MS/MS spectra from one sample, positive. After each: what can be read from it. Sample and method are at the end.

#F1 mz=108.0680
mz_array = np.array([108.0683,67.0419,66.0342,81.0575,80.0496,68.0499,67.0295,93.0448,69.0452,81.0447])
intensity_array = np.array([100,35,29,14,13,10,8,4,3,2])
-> Mass differences fit HCN to 81.0575. Fragments with one fitting formula: 80.0496 C5H6N+, 68.0499 C4H6N+, 66.0342 C4H4N+. No confident formula. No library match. It comes off at 582 s.

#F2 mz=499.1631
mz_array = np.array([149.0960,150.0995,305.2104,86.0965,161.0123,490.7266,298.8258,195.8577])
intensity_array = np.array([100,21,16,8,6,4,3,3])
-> Fragments with one fitting formula: 149.0960 C10H13O+, 86.0965 C5H12N+. No confident formula. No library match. It comes off at 331 s.

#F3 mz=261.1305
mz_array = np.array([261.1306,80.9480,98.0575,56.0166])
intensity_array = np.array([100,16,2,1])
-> Ion formula probably C10H22NaO6+. This ion alone may not settle the call. It comes off at 541 s.

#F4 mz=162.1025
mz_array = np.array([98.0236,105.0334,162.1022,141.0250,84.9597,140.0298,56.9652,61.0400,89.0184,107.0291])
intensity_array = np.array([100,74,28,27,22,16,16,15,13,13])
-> No confident formula. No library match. It comes off at 401 s.

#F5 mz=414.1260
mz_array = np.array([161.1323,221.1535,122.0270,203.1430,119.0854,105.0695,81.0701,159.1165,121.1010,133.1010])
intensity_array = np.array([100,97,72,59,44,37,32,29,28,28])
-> Fragments with one fitting formula: 161.1323 C12H17+, 119.0854 C9H11+, 105.0695 C8H9+. No confident formula. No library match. It comes off at 269 s.

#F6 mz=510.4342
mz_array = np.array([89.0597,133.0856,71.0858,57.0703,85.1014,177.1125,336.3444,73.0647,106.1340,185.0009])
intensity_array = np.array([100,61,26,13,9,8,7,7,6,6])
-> Fragments: 85.1014 C6H13+, 73.0647 C4H9O+, 71.0858 C5H11+, 57.0703 C4H9+. [M+NH4]+ of C27H56O7; a weak lead is CCCCCCCCCCCCCCCOCCOCCOCCOCCOCCOCCO or something close to it. Likely class: Organooxygen compounds. Confidence 0.64. It comes off at 484 s.
Possible structures for C27H56O7 [M+NH4]+ (probability): CCCCCCCCCCCCCCCOCCOCCOCCOCCOCCOCCO: 64% | other: 36%

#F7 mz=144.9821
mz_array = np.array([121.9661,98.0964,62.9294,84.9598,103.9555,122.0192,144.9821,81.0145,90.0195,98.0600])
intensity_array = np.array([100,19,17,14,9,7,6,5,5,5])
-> Reads as inorganic or metal-containing ion. Confidence 0.80. It comes off at 377 s.

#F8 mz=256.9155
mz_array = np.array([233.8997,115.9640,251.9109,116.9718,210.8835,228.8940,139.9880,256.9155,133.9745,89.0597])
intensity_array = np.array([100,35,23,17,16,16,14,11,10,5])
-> Reads as inorganic or metal-containing ion. Confidence 0.80. It comes off at 713 s.

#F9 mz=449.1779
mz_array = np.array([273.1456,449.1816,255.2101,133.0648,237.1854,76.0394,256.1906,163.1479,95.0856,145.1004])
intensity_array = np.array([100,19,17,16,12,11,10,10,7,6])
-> Mass differences fit C6H8O6 to 273.1456. Likely formula C21H30O9 ([M+Na]+, ion C21H30NaO9+). Confidence 0.77. It comes off at 277 s.

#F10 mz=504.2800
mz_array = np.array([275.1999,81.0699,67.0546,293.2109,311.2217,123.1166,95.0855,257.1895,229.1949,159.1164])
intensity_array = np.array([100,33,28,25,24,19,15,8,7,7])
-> Likely formula C24H38O10 ([M+NH4]+, ion C24H42NO10+). Confidence 0.89. It comes off at 303 s.

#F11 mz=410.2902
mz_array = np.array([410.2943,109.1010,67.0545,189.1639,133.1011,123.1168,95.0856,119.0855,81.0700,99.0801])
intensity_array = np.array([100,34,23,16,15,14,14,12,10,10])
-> Fragments with one fitting formula: 133.1011 C10H13+, 109.1010 C8H13+, 67.0545 C5H7+. Tentative formulas, best first: C23H40NO5+ (score 0.80, explains 84%). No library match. It comes off at 301 s.

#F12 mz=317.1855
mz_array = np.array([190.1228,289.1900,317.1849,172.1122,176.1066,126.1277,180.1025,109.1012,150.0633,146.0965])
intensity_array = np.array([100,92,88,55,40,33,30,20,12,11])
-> Mass differences fit CO to 289.1900. Likely formula C18H24N2O3 ([M+H]+, ion C18H25N2O3+). Confidence 0.73. It comes off at 307 s.

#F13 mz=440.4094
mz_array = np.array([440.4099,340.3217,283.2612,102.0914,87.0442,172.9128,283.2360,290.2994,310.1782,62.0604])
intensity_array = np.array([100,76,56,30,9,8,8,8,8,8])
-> Fragments with one fitting formula: 102.0914 C5H12NO+, 87.0442 C4H7O2+, 62.0604 C2H8NO+. No confident formula. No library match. It comes off at 408 s.

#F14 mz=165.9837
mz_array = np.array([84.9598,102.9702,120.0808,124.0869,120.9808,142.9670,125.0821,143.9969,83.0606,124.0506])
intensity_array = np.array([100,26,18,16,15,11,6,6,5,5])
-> No confident formula. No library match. It comes off at 389 s.

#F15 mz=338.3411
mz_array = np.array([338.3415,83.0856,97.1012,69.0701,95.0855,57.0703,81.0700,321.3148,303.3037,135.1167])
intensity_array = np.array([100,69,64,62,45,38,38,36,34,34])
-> Mass differences fit NH3 to 321.3148, H2O + NH3 to 303.3037. Likely formula C22H43NO ([M+H]+, ion C22H44NO+). Confidence 0.95. It comes off at 537 s.

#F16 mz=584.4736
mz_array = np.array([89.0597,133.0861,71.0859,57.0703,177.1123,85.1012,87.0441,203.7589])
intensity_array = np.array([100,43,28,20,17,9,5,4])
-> [M+NH4]+ of C30H62O9; a weak lead is CCCCCCCCCCCCCCOCCOCCOCCOCCOCCOCCOCCOCCO or something close to it. Confidence 0.61. It comes off at 460 s.
Possible structures for C30H62O9 [M+NH4]+ (probability): CCCCCCCCCCCCCCOCCOCCOCCOCCOCCOCCOCCOCCO: 61% | other: 39%

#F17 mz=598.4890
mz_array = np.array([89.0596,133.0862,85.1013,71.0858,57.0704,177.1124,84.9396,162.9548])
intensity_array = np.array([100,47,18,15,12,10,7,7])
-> [M+NH4]+ of C31H64O9; a weak lead is CCCCCCCCCCCCCCCOCCOCCOCCOCCOCCOCCOCCOCCO or something close to it. Confidence 0.62. It comes off at 481 s.
Possible structures for C31H64O9 [M+NH4]+ (probability): CCCCCCCCCCCCCCCOCCOCCOCCOCCOCCOCCOCCOCCO: 62% | other: 38%

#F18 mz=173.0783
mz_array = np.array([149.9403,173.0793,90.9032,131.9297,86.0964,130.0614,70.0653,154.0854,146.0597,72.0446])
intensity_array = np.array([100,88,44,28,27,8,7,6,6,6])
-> Fragments with one fitting formula: 70.0653 C4H8N+. No confident formula. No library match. It comes off at 528 s.

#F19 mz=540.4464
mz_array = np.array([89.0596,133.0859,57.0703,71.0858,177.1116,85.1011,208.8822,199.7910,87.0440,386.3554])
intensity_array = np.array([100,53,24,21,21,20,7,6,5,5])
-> [M+NH4]+ of C28H58O8; a weak lead is CCCCCCCCCCCCCCOCCOCCOCCOCCOCCOCCOCCO or something close to it. Likely class: Organooxygen compounds. Confidence 0.61. It comes off at 462 s.
Possible structures for C28H58O8 [M+NH4]+ (probability): CCCCCCCCCCCCCCOCCOCCOCCOCCOCCOCCOCCO: 61% | other: 39%

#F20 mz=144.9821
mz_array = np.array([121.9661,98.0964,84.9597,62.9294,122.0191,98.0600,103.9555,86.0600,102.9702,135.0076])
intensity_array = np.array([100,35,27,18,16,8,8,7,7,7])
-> Reads as inorganic or metal-containing ion. Confidence 0.80. It comes off at 347 s.

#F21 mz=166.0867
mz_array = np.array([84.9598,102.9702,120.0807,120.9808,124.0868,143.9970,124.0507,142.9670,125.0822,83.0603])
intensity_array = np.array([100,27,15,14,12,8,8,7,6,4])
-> Mass differences fit CH2O2 to 120.0807. Ion formula C9H12NO2+; adduct and structure open. Much of the strong signal is not assigned to this ion. It comes off at 393 s.

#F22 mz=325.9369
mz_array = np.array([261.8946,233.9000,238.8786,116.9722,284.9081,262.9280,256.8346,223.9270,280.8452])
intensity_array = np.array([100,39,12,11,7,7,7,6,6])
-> Reads as inorganic or metal-containing ion. Confidence 0.80. It comes off at 442 s.

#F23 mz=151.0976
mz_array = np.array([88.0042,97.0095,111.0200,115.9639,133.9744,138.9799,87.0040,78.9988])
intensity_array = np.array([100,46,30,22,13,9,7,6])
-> Ion formula probably C7H11N4+. This scan alone may not settle the call. Much of the strong signal is not assigned to this ion. It comes off at 711 s.

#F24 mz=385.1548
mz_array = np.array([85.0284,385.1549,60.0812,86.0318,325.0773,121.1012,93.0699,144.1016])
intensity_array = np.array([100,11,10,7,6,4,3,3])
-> Fragments with one fitting formula: 85.0284 C4H5O2+, 60.0812 C3H10N+. Often a marker: 85.0284 (the acylcarnitine marker); isomers are possible. Tentative formulas, best first: C24H21N2O3+ (score 0.16, explains 84%). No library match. It comes off at 263 s.

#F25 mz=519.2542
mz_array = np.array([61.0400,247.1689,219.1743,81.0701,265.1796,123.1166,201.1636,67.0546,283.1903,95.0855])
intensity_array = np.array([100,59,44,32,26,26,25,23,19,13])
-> Tentative formulas, best first: C23H39N2O11+ (score 0.54, explains 100%). Under C23H39N2O11+: fragments: 247.1689 C16H23O2+, 219.1743 C15H23O+, 81.0701 C6H9+. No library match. It comes off at 278 s.

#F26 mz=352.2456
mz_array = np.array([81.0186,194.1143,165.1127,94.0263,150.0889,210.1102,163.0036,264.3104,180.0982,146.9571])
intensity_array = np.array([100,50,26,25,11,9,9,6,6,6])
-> Likely formula C18H35NO4 ([M+Na]+, ion C18H35NNaO4+). Confidence 0.77. It comes off at 416 s.
Possible structures for C18H35NO4 [M+Na]+ (probability): CCCCCCCCC1OOC(CCCCCCCC(N)=O)O1 (in silico): 19% | other: 81%

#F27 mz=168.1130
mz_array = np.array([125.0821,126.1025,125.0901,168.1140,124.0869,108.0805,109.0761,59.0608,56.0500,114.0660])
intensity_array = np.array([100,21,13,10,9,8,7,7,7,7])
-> Mass differences fit C2H2O to 126.1025. Ion formula C8H14N3O+; adduct and structure open. This ion alone may not settle the call. It comes off at 623 s.

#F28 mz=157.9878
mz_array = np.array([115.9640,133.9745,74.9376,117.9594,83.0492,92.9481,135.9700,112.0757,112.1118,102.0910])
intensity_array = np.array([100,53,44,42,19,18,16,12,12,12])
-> No confident formula. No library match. It comes off at 462 s.

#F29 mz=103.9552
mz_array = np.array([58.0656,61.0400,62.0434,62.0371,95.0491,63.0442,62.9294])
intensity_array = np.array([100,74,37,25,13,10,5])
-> No confident formula. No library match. It comes off at 504 s.

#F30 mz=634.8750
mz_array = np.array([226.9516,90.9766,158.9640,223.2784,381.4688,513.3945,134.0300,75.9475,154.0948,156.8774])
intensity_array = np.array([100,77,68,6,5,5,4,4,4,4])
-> Reads as inorganic or metal-containing ion. Confidence 0.80. It comes off at 709 s.

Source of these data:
Species: Homo sapiens
MS platform: Q Exactive
Preparation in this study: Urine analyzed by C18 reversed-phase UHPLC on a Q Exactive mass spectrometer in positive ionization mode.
Material: urine
Method: C18 RP-UHPLC positive mode, Q Exactive
Clinical group: healthy
Dataset: SEED Grants - - Urine
